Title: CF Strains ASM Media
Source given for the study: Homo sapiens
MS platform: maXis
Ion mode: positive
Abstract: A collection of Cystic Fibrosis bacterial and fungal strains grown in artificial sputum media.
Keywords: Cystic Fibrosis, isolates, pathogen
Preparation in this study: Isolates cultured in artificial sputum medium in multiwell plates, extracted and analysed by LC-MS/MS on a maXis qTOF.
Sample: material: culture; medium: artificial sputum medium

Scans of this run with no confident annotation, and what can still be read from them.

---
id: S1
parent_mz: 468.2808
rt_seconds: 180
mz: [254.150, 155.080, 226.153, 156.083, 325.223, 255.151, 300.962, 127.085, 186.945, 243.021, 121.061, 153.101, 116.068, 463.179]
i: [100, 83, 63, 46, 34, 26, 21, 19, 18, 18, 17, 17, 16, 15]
No confident formula. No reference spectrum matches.

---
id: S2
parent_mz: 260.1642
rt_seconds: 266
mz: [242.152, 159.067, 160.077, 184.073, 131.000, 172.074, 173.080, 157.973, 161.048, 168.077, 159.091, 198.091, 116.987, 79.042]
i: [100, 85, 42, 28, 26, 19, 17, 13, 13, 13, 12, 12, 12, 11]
Ion C16H22NO2+, likely [M+H]+ of C16H21NO2; structure open.
Annotated peaks: m/z 160.077 C10H10NO+; m/z 172.074 C11H10NO+ (loss of C5H12O); m/z 198.091 C13H12NO+ (loss of C3H10O); m/z 242.152 C16H20NO+ (loss of H2O)

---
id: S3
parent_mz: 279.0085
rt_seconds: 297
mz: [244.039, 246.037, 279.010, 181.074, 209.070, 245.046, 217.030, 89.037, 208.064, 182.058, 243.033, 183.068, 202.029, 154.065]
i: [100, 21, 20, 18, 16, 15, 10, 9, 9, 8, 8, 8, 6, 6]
Ion C13H9Cl2N2O+, likely [M+H]+ of C13H8Cl2N2O; structure open.
Annotated peaks: m/z 154.065 C11H8N+; m/z 209.070 C13H9N2O+ (loss of Cl2); m/z 243.033 C13H8ClN2O+ (loss of HCl); m/z 279.010 C13H9Cl2N2O+ precursor

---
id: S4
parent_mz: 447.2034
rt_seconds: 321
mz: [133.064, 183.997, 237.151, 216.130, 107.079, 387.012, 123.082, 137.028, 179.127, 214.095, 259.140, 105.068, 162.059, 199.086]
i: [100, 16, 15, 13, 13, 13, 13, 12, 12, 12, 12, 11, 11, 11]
Best ion formula, uncertain: C24H31O8+. A better scan would help confirm this.

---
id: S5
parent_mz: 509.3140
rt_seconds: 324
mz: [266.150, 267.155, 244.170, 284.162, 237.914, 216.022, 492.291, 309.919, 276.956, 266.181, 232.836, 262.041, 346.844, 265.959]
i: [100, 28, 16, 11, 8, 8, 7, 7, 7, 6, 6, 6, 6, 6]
Best ion formula, uncertain: C32H42N2NaO2+. A better scan would help confirm this.
Annotated peaks: m/z 244.170 C16H22NO+; m/z 266.150 C16H21NNaO+; m/z 284.162 C16H23NNaO2+; m/z 492.291 C32H39NNaO2+ (loss of NH3)

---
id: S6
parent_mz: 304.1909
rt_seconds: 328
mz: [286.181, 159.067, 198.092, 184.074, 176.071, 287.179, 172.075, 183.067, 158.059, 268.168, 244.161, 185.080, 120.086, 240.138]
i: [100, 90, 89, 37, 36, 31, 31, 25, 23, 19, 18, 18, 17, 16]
Losses from the precursor: H2O to 286.181. Tentative formulas, best first: C18H26NO3+ 0.92. Top candidate: [M+H]+ of C18H25NO3. Assuming C18H26NO3+: assigned ions: 286.181 C18H24NO2+, 268.168 C18H22NO+, 240.138 C16H18NO+, 176.071 C10H10NO2+, 172.075 C11H10NO+, 158.059 C10H8NO+. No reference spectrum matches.

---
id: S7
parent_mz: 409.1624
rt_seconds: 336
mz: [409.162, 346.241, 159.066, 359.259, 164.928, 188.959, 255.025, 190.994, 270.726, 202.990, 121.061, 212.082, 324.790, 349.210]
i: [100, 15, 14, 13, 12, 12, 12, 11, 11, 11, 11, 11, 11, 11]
Best ion formula, uncertain: C22H26NaO6+. A better scan would help confirm this.

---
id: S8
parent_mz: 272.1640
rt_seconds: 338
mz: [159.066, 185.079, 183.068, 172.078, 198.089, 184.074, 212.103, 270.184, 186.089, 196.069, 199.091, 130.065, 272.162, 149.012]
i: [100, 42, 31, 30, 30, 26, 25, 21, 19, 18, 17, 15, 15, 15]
The ion is C17H22NO2+. Some main peaks are unassigned, so the spectrum may be mixed.

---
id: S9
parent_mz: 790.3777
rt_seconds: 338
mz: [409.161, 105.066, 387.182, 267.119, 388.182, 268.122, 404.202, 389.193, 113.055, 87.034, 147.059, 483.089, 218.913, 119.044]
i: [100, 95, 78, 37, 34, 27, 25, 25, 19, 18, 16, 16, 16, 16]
Best ion formula, uncertain: C44H56NO12+. Another ion of the same compound would help confirm this.
Annotated peaks: m/z 267.119 C21H15+; m/z 387.182 C22H27O6+; m/z 404.202 C29H26NO+; m/z 483.089 C24H19O11+

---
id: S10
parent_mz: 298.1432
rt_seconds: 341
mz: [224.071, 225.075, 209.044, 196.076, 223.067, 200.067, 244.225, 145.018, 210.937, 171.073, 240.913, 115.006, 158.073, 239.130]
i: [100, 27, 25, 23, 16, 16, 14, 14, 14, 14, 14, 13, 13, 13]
Ion C18H20NO3+, likely [M+H]+ of C18H19NO3; structure open. Some main peaks are unassigned, so the spectrum may be mixed.

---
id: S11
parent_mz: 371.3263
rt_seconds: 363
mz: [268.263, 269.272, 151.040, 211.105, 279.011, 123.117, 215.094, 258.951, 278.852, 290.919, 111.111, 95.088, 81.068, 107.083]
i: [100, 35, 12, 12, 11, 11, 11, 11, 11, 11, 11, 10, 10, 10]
Best ion formula, uncertain: C21H43N2O3+.
Annotated peaks: m/z 107.083 C3H11N2O2+; m/z 123.117 C9H15+; m/z 268.263 C17H34NO+

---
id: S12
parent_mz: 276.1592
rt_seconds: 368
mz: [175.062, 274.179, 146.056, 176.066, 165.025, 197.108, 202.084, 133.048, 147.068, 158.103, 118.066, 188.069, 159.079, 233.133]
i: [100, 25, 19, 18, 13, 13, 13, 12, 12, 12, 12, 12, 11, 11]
Ion C16H22NO3+, likely [M+H]+ of C16H21NO3; structure open. Some main peaks are unassigned, so the spectrum may be mixed.

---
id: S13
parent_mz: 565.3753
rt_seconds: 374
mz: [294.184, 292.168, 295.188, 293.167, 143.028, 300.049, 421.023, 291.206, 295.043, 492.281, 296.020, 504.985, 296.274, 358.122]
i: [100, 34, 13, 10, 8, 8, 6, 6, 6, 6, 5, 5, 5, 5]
Best ion formula, uncertain: C36H50N2NaO2+. Another ion of the same compound would help confirm this.
Annotated peaks: m/z 293.167 C19H21N2O+

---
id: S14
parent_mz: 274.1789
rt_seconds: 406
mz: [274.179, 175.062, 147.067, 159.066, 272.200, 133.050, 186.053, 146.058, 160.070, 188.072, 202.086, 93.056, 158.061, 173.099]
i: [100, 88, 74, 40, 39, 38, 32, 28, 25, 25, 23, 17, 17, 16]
Ion C17H24NO2+, likely [M+H]+ of C17H23NO2; structure open.

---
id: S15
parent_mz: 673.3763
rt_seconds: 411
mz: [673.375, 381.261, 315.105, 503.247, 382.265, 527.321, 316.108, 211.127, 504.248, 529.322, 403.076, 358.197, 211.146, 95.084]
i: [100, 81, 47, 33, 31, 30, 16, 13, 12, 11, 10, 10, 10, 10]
Ion C32H58NaO13+, likely [M+Na]+ of C32H58O13; structure open.
Possible structures for C32H58O13 [M+Na]+ (probability): 0.38 Rha-Rha-C10-C10, CCCCCCCC(CC(=O)O)OC(=O)CC(CCCCCCC)OC1OC(C)C(O)C(O)C1OC1OC(C)C(O)C(O)C1O; 0.13 CCCCCCCC(CC(=O)O)OC(=O)CC(CCCCCCC)OC1OC(C)C(O)C(OC2OC(C)C(O)C(O)C2O)C1O; 0.08 CCCCCC(C)C(CC(=O)O)OC(=O)CC(OC1OC(C)C(O)C(O)C1OC1OC(C)C(O)C(O)C1O)C(C)CCCCC; 0.03 CCCCCCCC(CC(=O)O)OC(=O)CC(CCCCCCC)OC1OC(C)C(O)C(O)C1(O)C1OC(C)C(O)C(O)C1O; 0.38 none of these
Annotated peaks: m/z 315.105 C12H20NaO8+; m/z 529.322 C24H49O12+; m/z 673.375 C32H58NaO13+ precursor

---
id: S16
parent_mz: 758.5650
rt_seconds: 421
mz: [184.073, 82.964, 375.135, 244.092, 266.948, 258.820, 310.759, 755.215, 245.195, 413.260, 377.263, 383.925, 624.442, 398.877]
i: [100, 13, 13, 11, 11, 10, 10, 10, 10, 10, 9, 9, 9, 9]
Best ion formula, uncertain: C42H81NO8P+.
Annotated peaks: m/z 184.073 C5H15NO4P+

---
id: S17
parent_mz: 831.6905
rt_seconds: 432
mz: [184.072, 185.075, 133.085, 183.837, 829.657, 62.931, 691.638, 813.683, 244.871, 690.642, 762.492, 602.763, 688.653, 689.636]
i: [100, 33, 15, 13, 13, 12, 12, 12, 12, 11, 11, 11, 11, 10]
Best ion formula, uncertain: C47H96N2O7P+. A better scan would help confirm this.
Annotated peaks: m/z 184.072 C5H15NO4P+; m/z 690.642 C44H84NO4+; m/z 813.683 C47H94N2O6P+ (loss of H2O)

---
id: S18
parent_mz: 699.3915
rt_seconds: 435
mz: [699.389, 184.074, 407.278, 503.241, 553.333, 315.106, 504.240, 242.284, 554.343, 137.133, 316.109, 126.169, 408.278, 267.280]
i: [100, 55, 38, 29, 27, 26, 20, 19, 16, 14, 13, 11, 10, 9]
Losses from the precursor: C6H10O4 to 553.333. Small ions: 137.133 C10H17+. No confident formula. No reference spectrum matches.

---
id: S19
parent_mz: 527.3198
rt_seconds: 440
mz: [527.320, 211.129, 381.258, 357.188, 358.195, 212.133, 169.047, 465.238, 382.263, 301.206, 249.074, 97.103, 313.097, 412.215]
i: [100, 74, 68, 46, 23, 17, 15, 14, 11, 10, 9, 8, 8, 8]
Best ion formula, uncertain: C26H48NaO9+.

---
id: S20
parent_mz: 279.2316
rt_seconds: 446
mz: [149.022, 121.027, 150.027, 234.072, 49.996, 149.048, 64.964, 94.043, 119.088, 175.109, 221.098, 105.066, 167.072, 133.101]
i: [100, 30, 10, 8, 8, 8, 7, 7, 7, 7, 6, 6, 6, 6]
Best ion formula, uncertain: C18H31O2+. A better scan would help confirm this. Some main peaks are unassigned, so the spectrum may be mixed.

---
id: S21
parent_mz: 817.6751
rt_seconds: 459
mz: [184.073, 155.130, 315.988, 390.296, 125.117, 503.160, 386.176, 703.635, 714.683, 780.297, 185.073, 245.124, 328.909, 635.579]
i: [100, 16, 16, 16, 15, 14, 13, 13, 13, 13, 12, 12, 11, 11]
Best ion formula, uncertain: C46H94N2O7P+. A better scan would help confirm this.
Annotated peaks: m/z 184.073 C5H15NO4P+

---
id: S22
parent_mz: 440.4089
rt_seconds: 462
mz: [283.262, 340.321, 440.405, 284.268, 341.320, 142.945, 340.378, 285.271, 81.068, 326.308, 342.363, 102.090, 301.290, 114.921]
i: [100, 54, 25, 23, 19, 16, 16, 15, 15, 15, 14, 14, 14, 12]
Best ion formula, uncertain: C27H54NO3+. A better scan would help confirm this.
Annotated peaks: m/z 102.090 C5H12NO+; m/z 283.262 C18H35O2+; m/z 326.308 C20H40NO2+; m/z 340.321 C21H42NO2+; m/z 341.320 C25H41+ (loss of C2H13NO3); m/z 440.405 C27H54NO3+ precursor

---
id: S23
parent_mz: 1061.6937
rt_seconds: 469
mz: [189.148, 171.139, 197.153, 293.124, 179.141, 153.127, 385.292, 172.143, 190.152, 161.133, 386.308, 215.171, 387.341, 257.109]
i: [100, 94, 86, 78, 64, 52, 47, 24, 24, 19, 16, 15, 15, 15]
[2M+H]+ of C28H50O9; a weak lead is CCCCC=CCC(CC(=O)OC(CCCCCCCCC)CC(=O)O)OC1OC(C)C(O)C(O)C1O or something close to it. Another ion of the same compound would help confirm this.
Annotated peaks: m/z 153.127 C10H17O+; m/z 161.133 C12H17+; m/z 171.139 C10H19O2+; m/z 189.148 C10H21O3+; m/z 197.153 C12H21O2+; m/z 293.124 C12H21O8+; m/z 385.292 C22H41O5+

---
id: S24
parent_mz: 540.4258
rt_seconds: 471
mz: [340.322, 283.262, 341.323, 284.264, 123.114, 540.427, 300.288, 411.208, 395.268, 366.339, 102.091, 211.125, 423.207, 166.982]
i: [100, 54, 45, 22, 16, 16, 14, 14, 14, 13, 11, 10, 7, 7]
Ion C31H58NO6+, likely [M+H]+ of C31H57NO6; structure open. Likely class: Fatty Acyls.
Possible structures for C31H57NO6 [M+H]+ (probability): 0.23 CCCCCCCCCCCCCCCC(=O)OCCN1C(C)(C)CC(OC(=O)CCC(=O)O)CC1(C)C (in silico); 0.77 none of these
Annotated peaks: m/z 102.091 C5H12NO+; m/z 283.262 C18H35O2+; m/z 300.288 C18H38NO2+; m/z 340.322 C21H42NO2+; m/z 366.339 C23H44NO2+; m/z 540.427 C31H58NO6+ precursor

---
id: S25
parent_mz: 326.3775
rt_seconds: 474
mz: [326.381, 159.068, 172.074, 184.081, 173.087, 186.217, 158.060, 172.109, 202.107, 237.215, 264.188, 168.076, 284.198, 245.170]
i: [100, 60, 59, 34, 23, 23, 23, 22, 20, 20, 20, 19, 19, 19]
The ion is C22H48N+. A better scan would help confirm this. Some main peaks are unassigned, so the spectrum may be mixed.

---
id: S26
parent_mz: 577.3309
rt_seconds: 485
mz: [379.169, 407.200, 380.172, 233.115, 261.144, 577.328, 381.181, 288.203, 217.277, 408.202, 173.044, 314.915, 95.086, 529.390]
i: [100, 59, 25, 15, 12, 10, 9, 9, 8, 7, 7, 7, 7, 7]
Small ions: 95.086 C7H11+. No confident formula. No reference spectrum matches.

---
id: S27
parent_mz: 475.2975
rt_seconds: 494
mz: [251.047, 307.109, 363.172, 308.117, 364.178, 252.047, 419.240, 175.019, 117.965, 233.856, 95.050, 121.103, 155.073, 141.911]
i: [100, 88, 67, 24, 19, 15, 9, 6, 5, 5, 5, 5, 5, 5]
[M+H]+ of C28H43O4P; best candidate, uncertain: bis(2,4-ditert-butylphenyl) hydrogen phosphate, CC(C)(C)c1ccc(OP(=O)(O)Oc2ccc(C(C)(C)C)cc2C(C)(C)C)c(C(C)(C)C)c1. Likely class: Organic phosphoric acids and derivatives.
Possible structures for C28H43O4P [M+H]+ (probability): 0.67 bis(2,4-ditert-butylphenyl) hydrogen phosphate, CC(C)(C)c1ccc(OP(=O)(O)Oc2ccc(C(C)(C)C)cc2C(C)(C)C)c(C(C)(C)C)c1; 0.33 none of these
Annotated peaks: m/z 95.050 C6H7O+; m/z 307.109 C16H20O4P+; m/z 363.172 C20H28O4P+

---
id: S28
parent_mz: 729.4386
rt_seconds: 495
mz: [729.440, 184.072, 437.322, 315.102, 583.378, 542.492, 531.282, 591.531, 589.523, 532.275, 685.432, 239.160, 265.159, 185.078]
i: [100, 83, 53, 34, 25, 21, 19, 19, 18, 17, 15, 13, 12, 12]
Losses from the precursor: C6H10O4 to 583.378. No confident formula. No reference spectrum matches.

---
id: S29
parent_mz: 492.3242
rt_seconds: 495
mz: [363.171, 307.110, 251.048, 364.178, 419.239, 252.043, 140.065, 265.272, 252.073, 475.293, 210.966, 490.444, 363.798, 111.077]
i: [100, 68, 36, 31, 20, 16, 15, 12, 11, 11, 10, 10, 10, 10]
Best ion formula, uncertain: C28H47NO4P+. Another ion of the same compound would help confirm this.
Annotated peaks: m/z 307.110 C16H20O4P+; m/z 363.171 C20H28O4P+; m/z 475.293 C28H44O4P+ (loss of NH3)
